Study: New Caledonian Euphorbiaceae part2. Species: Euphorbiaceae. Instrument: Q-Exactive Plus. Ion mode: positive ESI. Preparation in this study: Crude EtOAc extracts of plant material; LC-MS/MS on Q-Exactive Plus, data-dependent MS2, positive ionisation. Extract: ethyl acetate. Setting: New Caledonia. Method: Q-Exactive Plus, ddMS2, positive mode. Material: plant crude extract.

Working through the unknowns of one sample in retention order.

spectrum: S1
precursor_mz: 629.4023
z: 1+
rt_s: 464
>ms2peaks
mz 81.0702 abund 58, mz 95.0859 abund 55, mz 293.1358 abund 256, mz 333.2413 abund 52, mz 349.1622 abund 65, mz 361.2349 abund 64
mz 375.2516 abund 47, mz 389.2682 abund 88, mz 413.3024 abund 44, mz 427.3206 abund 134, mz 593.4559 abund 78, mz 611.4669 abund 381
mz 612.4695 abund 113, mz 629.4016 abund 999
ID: Low-mass fragments fit 95.0859 C7H11+, 81.0702 C6H9+.

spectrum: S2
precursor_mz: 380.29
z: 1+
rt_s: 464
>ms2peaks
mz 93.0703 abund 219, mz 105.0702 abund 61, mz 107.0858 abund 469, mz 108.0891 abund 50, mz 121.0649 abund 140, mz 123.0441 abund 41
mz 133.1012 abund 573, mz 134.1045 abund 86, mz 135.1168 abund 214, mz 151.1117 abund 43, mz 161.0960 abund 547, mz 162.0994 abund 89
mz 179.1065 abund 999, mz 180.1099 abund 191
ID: Low-mass fragments fit 161.0960 C11H13O+, 121.0649 C8H9O+, 107.0858 C8H11+, 105.0702 C8H9+, 93.0703 C7H9+.

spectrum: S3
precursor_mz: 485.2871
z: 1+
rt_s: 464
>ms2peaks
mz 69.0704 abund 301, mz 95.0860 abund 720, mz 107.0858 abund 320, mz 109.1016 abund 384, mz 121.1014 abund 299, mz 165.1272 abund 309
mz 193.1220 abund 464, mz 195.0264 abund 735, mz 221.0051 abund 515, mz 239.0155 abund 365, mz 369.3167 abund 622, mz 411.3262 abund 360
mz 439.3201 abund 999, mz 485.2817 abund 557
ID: Low-mass fragments fit 165.1272 C11H17O+, 109.1016 C8H13+, 107.0858 C8H11+, 95.0860 C7H11+, 69.0704 C5H9+.
